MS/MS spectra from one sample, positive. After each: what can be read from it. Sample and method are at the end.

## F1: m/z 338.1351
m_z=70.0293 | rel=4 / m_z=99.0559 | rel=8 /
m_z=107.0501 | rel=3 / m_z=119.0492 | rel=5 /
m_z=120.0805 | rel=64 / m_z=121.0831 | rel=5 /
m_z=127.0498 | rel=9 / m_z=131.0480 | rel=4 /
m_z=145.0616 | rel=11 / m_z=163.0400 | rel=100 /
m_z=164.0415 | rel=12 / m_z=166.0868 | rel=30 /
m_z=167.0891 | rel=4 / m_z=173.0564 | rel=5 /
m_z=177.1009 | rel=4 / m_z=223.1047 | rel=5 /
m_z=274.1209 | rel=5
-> [M+H]+ of C15H19N3O6; probably Asp-Gly-Phe, NC(CC(=O)O)C(=O)NCC(=O)NC(Cc1ccccc1)C(=O)O or a near isomer. (p = 0.74). Elutes at 82 s.
Peaks: m/z 70.0293 C3H4NO+; m/z 99.0559 C4H7N2O+; m/z 119.0492 C8H7O+; m/z 120.0805 C8H10N+; m/z 127.0498 C5H7N2O2+; m/z 145.0616 C5H9N2O3+; m/z 163.0400 C9H7O3+; m/z 166.0868 C9H12NO2+; m/z 173.0564 C6H9N2O4+
Structure candidates for C15H19N3O6 [M+H]+, most likely first: Asp-Gly-Phe, NC(CC(=O)O)C(=O)NCC(=O)NC(Cc1ccccc1)C(=O)O (0.74); something else (0.26)

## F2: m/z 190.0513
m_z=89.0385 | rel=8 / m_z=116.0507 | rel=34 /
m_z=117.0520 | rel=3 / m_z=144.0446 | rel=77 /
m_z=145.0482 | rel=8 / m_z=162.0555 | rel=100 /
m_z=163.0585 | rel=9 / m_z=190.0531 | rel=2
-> Likely Kynurenic acid, O=C(O)c1cc(=O)c2ccccc2[nH]1 (C10H7NO3, [M+H]+). Class: Quinolines and derivatives. (p = 0.79). Elutes at 82 s.
Peaks: m/z 89.0385 C7H5+; m/z 116.0507 C8H6N+; m/z 144.0446 C9H6NO+; m/z 162.0555 C9H8NO2+
Structure candidates for C10H7NO3 [M+H]+, most likely first: Kynurenic acid, O=C(O)c1cc(=O)c2ccccc2[nH]1 (0.79); 8-hydroxy-2-quinolinecarboxylic acid, O=C(O)c1ccc2cccc(O)c2n1 (0.05); something else (0.16)

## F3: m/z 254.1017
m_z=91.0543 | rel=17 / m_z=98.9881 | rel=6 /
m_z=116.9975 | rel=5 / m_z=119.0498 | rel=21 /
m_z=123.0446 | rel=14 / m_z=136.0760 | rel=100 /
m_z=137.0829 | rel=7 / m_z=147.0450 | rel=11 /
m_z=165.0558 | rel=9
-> Tentatively N-Lactoyl-tyrosine (N-Lac-Tyr), CC(O)C(=O)NC(Cc1ccc(O)cc1)C(=O)O (C12H15NO5, [M+H]+). Class: Carboxylic acids and derivatives. (p = 0.67). Elutes at 108 s.
Peaks: m/z 91.0543 C7H7+; m/z 119.0498 C8H7O+; m/z 123.0446 C7H7O2+; m/z 136.0760 C8H10NO+; m/z 147.0450 C9H7O2+; m/z 165.0558 C9H9O3+
Structure candidates for C12H15NO5 [M+H]+, most likely first: N-Lactoyl-tyrosine (N-Lac-Tyr), CC(O)C(=O)NC(Cc1ccc(O)cc1)C(=O)O (0.67); something else (0.33)

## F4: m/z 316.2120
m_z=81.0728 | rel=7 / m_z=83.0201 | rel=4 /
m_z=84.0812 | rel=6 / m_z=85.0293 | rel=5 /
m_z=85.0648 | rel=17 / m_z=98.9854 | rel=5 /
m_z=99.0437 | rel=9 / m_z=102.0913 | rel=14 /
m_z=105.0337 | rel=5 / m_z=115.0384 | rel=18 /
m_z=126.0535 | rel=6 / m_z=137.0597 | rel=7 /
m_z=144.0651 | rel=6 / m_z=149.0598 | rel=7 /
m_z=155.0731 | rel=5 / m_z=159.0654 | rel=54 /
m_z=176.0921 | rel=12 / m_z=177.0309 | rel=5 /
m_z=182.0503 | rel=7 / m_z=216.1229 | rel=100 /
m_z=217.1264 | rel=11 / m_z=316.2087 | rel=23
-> Tentatively COC(=O)CCC(=O)OCCN1C(C)(C)CC(O)CC1(C)C (C16H29NO5, [M+H]+). (p = 0.63). Elutes at 115 s.
Peaks: m/z 84.0812 C5H10N+; m/z 85.0293 C4H5O2+; m/z 85.0648 C5H9O+; m/z 99.0437 C5H7O2+; m/z 102.0913 C5H12NO+; m/z 105.0337 C7H5O+; m/z 115.0384 C5H7O3+; m/z 137.0597 C8H9O2+; m/z 144.0651 C6H10NO3+; m/z 149.0598 C9H9O2+; m/z 159.0654 C7H11O4+; m/z 176.0921 C7H14NO4+; m/z 216.1229 C10H18NO4+
Structure candidates for C16H29NO5 [M+H]+, most likely first: COC(=O)CCC(=O)OCCN1C(C)(C)CC(O)CC1(C)C (0.63); C=C(CC(=O)OC)OOCCN1C(C)(C)CC(O)CC1(C)C (0.06); COC(=O)CCC(=O)OCCN1C(C)(C)CCC(O)C1(C)C (0.03); something else (0.28)

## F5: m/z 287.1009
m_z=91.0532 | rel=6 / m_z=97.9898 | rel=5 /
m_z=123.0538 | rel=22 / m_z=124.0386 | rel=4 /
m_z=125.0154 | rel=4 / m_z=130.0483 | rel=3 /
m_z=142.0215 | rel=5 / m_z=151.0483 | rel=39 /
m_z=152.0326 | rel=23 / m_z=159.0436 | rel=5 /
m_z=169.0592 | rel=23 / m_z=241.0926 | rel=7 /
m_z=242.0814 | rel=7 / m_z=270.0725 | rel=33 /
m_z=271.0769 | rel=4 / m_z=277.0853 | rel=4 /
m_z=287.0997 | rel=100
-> Likely Phenylacetylglutamine, NC(=O)CCC(NC(=O)Cc1ccccc1)C(=O)O (C13H16N2O4, [M+Na]+). Class: Carboxylic acids and derivatives. A better scan would help confirm this. (p = 0.89). Elutes at 120 s.
Peaks: m/z 123.0538 C4H8N2NaO+; m/z 130.0483 C3H9NNaO3+; m/z 151.0483 C5H8N2NaO2+; m/z 152.0326 C5H7NNaO3+; m/z 159.0436 C10H7O2+; m/z 169.0592 C5H10N2NaO3+; m/z 287.0997 C13H16N2NaO4+ (precursor)
Structure candidates for C13H16N2O4 [M+Na]+, most likely first: Phenylacetylglutamine, NC(=O)CCC(NC(=O)Cc1ccccc1)C(=O)O (0.89); something else (0.11)

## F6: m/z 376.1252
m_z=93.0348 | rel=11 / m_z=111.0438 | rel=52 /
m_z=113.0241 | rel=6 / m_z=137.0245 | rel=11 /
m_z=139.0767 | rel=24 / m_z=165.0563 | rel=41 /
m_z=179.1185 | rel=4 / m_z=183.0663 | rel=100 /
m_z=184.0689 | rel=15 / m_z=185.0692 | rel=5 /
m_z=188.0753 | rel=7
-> Best ion formula, uncertain: C15H22NO10+. Another ion of the same compound would help confirm this. (p = 0.90). Elutes at 136 s.
Peaks: m/z 111.0438 C6H7O2+; m/z 113.0241 C5H5O3+; m/z 137.0245 C7H5O3+; m/z 139.0767 C8H11O2+; m/z 183.0663 C9H11O4+

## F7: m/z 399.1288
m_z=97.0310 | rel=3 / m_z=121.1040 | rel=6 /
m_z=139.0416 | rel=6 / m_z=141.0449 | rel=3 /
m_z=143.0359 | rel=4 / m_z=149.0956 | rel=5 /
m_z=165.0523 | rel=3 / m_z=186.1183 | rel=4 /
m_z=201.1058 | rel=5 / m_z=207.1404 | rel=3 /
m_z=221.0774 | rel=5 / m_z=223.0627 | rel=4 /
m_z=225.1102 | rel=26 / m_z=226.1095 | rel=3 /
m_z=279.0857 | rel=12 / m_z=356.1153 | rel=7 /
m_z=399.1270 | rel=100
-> Ion formula C17H20N4NaO6+; adduct and structure open. A better scan would help confirm this. Elutes at 170 s.

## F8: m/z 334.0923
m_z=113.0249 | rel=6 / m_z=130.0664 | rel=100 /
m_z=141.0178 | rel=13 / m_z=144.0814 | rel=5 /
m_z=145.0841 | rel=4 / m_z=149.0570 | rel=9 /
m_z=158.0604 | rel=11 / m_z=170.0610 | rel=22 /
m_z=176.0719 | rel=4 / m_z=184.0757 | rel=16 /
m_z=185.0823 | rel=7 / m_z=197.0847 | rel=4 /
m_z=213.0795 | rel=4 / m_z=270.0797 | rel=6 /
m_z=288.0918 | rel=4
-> Precursor loses C6H8O6 to 158.0604. Low-mass fragments fit 144.0814 C10H10N+. Formula: undetermined. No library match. Elutes at 172 s.

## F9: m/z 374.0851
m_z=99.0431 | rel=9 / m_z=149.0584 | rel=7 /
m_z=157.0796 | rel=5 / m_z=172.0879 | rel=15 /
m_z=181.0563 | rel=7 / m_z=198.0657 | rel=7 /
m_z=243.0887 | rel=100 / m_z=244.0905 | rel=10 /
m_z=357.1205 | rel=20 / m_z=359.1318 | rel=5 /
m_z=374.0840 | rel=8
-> Best ion formula, uncertain: C16H17NNaO8+. A better scan would help confirm this. Elutes at 173 s.

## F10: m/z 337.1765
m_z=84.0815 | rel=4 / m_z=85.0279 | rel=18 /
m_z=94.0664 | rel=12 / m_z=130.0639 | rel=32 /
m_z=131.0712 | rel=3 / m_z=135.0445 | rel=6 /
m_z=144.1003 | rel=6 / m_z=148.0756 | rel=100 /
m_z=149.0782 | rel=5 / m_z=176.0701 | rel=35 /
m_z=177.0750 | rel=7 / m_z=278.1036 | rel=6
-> Best ion formula, uncertain: C17H25N2O5+. (p = 0.66). Elutes at 178 s.
Peaks: m/z 84.0815 C5H10N+; m/z 85.0279 C4H5O2+; m/z 94.0664 C6H8N+; m/z 135.0445 C8H7O2+; m/z 148.0756 C9H10NO+; m/z 176.0701 C10H10NO2+; m/z 278.1036 C14H16NO5+
Structure candidates for C17H24N2O5 [M+H]+, most likely first: C[N+](C)(C)CC(CC(=O)[O-])OC(=O)CCC(=O)Nc1ccccc1 (in silico) (0.14); something else (0.86)

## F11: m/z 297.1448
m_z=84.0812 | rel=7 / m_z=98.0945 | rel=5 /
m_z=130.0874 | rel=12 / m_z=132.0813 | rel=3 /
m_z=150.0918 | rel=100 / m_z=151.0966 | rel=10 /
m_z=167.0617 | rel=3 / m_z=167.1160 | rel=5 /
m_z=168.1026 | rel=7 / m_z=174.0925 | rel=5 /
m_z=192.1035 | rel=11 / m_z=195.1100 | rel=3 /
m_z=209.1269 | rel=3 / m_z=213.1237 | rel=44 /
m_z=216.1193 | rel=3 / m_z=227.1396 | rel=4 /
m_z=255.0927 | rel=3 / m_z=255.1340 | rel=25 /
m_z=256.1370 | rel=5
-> Likely formula C14H20N2O5 ([M+H]+, ion C14H21N2O5+). Class: Carboxylic acids and derivatives. (p = 0.84). Elutes at 178 s.
Peaks: m/z 84.0812 C5H10N+; m/z 130.0874 C6H12NO2+; m/z 150.0918 C9H12NO+; m/z 168.1026 C9H14NO2+; m/z 174.0925 C11H12NO+; m/z 213.1237 C10H17N2O3+; m/z 227.1396 C11H19N2O3+; m/z 255.1340 C12H19N2O4+

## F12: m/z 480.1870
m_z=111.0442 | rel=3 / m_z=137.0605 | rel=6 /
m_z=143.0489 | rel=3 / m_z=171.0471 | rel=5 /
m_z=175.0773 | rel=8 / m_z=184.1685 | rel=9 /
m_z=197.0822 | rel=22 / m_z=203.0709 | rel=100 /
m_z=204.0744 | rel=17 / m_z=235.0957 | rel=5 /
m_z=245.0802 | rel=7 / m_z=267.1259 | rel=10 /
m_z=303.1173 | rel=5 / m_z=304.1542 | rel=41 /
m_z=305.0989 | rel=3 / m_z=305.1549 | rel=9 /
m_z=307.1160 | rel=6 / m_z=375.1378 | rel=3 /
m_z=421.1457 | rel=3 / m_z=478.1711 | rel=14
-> Precursor loses C6H8O6 to 304.1542. Low-mass fragments fit 137.0605 C8H9O2+. Formula: undetermined. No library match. Elutes at 193 s.

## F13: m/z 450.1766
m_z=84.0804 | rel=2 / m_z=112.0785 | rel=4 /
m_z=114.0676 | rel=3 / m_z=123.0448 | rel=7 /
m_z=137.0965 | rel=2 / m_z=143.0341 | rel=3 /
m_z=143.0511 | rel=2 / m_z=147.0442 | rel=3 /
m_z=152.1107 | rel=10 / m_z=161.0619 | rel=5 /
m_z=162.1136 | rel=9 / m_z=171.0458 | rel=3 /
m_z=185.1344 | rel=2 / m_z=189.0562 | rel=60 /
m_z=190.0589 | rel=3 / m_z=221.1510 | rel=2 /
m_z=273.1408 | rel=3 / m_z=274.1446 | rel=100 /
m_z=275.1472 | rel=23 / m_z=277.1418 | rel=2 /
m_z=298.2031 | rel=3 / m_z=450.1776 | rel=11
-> Precursor loses C6H8O6 to 274.1446. Low-mass fragments fit 123.0448 C7H7O2+. Formula: undetermined. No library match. Elutes at 210 s.

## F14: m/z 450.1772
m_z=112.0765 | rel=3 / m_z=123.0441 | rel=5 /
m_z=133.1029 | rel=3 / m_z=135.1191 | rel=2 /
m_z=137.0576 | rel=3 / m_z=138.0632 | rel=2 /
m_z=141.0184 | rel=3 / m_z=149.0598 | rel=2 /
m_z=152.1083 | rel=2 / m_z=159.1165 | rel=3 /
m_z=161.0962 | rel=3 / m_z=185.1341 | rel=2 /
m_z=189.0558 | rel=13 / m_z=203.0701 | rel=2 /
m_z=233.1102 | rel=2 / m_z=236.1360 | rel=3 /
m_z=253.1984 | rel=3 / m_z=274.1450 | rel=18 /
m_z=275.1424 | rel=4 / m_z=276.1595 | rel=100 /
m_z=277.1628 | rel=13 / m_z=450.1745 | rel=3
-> Likely formula C22H27NO9 ([M+H]+, ion C22H28NO9+). (p = 0.74). Elutes at 228 s.
Peaks: m/z 123.0441 C7H7O2+; m/z 189.0558 C11H9O3+; m/z 274.1450 C16H20NO3+; m/z 276.1595 C16H22NO3+; m/z 450.1745 C22H28NO9+ (precursor)
Structure candidates for C22H27NO9 [M+H]+, most likely first: O=C(O)C1OC(Oc2cc(C=CC=CC(=O)N3CCCCC3)ccc2O)C(O)C(O)C1O (0.28); O=C(O)C1OC(Oc2ccc(C=CC=CC(=O)N3CCCCC3)cc2O)C(O)C(O)C1O (in silico) (0.09); something else (0.63)

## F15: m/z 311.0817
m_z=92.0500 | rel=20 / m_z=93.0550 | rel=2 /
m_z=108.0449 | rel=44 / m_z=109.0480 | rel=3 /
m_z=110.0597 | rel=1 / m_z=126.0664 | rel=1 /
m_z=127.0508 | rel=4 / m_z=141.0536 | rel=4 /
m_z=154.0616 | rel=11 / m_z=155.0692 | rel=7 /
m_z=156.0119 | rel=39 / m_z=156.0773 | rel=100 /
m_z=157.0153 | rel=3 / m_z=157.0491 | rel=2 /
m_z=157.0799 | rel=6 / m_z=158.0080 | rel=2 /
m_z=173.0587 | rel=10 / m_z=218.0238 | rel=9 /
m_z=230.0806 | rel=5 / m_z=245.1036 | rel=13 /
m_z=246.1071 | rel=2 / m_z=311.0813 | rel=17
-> Likely Sulfadimethoxine, COc1cc(NS(=O)(=O)c2ccc(N)cc2)nc(OC)n1 (C12H14N4O4S, [M+H]+). Class: Benzene and substituted derivatives. (p = 0.79). Elutes at 234 s.
Peaks: m/z 92.0500 C6H6N+ (*c1ccc(N)cc1); m/z 108.0449 C6H6NO+; m/z 127.0508 C5H7N2O2+; m/z 154.0616 C6H8N3O2+ (*Nc1cc(OC)nc(OC)n1); m/z 156.0119 C6H6NO2S+ (*S(=O)(=O)c1ccc(N)cc1); m/z 156.0773 C6H10N3O2+ (*Nc1cc(OC)nc(OC)n1); m/z 218.0238 C6H8N3O4S+ (*S(=O)(=O)Nc1cc(OC)nc(OC)n1); m/z 245.1036 C12H13N4O2+; m/z 311.0813 C12H15N4O4S+ (precursor)
Structure candidates for C12H14N4O4S [M+H]+, most likely first: Sulfadimethoxine, COc1cc(NS(=O)(=O)c2ccc(N)cc2)nc(OC)n1 (0.79); sulphamoprine, COc1cc(OC)nc(NS(=O)(=O)c2ccc(N)cc2)n1 (0.09); Sulfadoxine, COc1ncnc(NS(=O)(=O)c2ccc(N)cc2)c1OC (0.05); something else (0.07)

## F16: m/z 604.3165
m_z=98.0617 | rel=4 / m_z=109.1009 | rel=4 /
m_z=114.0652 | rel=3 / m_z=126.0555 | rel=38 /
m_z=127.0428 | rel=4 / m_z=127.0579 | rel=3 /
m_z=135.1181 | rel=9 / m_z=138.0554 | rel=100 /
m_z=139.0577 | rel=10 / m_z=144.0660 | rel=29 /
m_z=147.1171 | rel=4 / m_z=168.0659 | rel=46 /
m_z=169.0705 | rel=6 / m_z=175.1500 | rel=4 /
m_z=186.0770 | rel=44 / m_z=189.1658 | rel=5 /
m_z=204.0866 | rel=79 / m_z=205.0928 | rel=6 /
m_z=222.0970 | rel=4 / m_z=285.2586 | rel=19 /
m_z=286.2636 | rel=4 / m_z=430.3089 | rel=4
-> Low-mass fragments fit 168.0659 C8H10NO3+, 144.0660 C6H10NO3+, 138.0554 C7H8NO2+, 126.0555 C6H8NO2+. Formula: undetermined. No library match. Elutes at 236 s.

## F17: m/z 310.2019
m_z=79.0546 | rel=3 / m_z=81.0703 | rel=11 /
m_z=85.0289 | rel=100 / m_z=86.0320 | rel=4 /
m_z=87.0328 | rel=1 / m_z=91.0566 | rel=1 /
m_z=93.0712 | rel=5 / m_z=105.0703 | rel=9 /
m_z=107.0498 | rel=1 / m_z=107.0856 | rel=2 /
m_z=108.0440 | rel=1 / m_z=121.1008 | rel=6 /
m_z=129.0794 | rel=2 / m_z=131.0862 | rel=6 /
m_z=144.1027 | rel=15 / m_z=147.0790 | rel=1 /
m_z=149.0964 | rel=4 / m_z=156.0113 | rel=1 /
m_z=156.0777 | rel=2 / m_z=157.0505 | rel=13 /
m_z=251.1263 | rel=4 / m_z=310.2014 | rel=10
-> A weak lead: CAR 10:3, C17H27NO4, [M+H]+. (p = 0.62). Elutes at 239 s.
Peaks: m/z 81.0703 C6H9+; m/z 85.0289 C4H5O2+; m/z 105.0703 C8H9+; m/z 121.1008 C9H13+; m/z 131.0862 C10H11+; m/z 144.1027 C7H14NO2+; m/z 149.0964 C10H13O+; m/z 157.0505 C7H9O4+; m/z 310.2014 C17H28NO4+ (precursor)

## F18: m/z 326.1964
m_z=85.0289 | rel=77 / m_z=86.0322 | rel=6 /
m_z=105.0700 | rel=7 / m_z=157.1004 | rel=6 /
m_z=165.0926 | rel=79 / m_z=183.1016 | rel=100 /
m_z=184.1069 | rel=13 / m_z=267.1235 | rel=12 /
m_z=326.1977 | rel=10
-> Best ion formula, uncertain: C17H28NO5+. (p = 0.88). Elutes at 257 s.
Peaks: m/z 85.0289 C4H5O2+; m/z 105.0700 C8H9+; m/z 183.1016 C10H15O3+; m/z 267.1235 C14H19O5+; m/z 326.1977 C17H28NO5+ (precursor)

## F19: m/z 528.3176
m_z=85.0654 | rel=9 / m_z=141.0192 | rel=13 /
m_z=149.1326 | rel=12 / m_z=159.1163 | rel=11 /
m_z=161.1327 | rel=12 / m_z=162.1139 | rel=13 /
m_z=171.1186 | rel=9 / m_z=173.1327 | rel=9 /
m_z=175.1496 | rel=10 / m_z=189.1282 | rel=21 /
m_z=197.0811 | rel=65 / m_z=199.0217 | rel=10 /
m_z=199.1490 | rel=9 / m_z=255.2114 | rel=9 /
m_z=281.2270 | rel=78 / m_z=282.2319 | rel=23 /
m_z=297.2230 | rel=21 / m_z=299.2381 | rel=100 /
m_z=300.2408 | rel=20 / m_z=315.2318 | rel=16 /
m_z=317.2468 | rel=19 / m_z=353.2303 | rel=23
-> Likely formula C27H42O9 ([M+NH4]+, ion C27H46NO9+). A better scan would help confirm this. (p = 0.71). Elutes at 258 s.
Peaks: m/z 85.0654 C5H9O+; m/z 141.0192 C6H5O4+; m/z 149.1326 C11H17+; m/z 161.1327 C12H17+; m/z 162.1139 C7H16NO3+; m/z 173.1327 C13H17+; m/z 175.1496 C13H19+; m/z 189.1282 C13H17O+; m/z 197.0811 C10H13O4+; m/z 199.1490 C15H19+; m/z 255.2114 C19H27+; m/z 281.2270 C21H29+; m/z 299.2381 C21H31O+; m/z 315.2318 C21H31O2+

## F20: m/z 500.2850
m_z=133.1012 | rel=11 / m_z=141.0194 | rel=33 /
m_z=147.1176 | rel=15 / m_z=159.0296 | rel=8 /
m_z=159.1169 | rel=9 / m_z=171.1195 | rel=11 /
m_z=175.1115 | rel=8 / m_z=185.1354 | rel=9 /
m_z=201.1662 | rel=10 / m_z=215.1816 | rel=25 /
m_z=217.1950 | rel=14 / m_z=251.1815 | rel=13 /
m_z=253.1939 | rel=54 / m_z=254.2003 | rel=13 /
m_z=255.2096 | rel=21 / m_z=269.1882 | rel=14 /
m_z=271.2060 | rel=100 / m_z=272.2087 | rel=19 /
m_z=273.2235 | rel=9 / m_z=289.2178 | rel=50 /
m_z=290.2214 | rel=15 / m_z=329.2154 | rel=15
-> Low-mass fragments fit 159.1169 C12H15+, 159.0296 C6H7O5+, 147.1176 C11H15+, 133.1012 C10H13+. Formula: undetermined. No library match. Elutes at 262 s.

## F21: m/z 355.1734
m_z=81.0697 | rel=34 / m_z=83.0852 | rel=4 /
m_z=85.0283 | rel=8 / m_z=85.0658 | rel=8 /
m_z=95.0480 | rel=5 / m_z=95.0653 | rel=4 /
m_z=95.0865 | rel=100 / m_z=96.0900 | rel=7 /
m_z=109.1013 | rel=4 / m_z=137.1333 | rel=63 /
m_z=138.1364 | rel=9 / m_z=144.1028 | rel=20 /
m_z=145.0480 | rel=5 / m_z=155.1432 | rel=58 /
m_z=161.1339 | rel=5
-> Likely formula C16H28O7 ([M+Na]+, ion C16H28NaO7+). A better scan would help confirm this. (p = 0.86). Elutes at 282 s.
Peaks: m/z 81.0697 C6H9+; m/z 83.0852 C6H11+; m/z 85.0283 C4H5O2+; m/z 85.0658 C5H9O+; m/z 95.0480 C4H8NaO+; m/z 95.0865 C7H11+; m/z 109.1013 C8H13+; m/z 137.1333 C10H17+; m/z 145.0480 C4H10NaO4+; m/z 155.1432 C10H19O+; m/z 161.1339 C12H17+
Structure candidates for C16H28O7 [M+Na]+, most likely first: CC1CCC(C(C)C)C(OC2OC(C(=O)O)C(O)C(O)C2O)C1 (0.44); something else (0.56)

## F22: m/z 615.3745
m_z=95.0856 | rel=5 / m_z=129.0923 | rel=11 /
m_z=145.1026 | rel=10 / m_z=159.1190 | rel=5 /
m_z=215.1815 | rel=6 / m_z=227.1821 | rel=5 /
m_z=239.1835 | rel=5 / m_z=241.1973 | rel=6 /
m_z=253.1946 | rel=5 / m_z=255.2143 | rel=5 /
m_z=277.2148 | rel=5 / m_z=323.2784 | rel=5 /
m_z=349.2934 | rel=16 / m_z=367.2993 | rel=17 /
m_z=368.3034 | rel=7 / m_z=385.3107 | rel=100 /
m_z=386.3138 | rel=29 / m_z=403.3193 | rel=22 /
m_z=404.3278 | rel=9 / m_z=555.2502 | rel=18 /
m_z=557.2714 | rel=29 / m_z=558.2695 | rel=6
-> Ion formula C32H55O11+; adduct and structure open. A better scan would help confirm this. Elutes at 285 s.

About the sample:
Species: Homo sapiens
MS platform: maXis
Run details: clinical group: pregnant; treatment: after probiotic supplement; material: urine; method: C18 RP-UHPLC, positive, Bruker maXis Impact
Study: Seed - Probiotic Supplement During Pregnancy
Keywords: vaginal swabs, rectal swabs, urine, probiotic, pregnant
